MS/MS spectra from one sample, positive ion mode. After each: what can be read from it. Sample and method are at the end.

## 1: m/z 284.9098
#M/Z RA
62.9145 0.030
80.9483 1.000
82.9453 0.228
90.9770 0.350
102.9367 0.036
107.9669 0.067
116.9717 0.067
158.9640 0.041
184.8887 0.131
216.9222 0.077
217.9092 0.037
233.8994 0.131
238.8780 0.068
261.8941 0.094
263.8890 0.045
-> Reads as inorganic or metal-containing ion. Estimated probability 0.80. Observed at 420 s.

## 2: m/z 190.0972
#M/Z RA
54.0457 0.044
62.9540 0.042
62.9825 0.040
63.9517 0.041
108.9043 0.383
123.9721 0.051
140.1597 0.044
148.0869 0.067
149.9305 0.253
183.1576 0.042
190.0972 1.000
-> Reads as inorganic or metal-containing ion. This scan alone may not settle the call. Estimated probability 0.78. Observed at 423 s.

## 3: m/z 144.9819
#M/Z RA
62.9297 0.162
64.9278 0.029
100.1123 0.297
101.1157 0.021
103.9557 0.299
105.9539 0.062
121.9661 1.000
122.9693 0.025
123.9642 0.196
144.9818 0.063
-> Reads as inorganic or metal-containing ion. Estimated probability 0.80. Observed at 425 s.

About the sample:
Organism or sample type: Homo sapiens
MS platform: Q Exactive
Material: blood plasma
Title: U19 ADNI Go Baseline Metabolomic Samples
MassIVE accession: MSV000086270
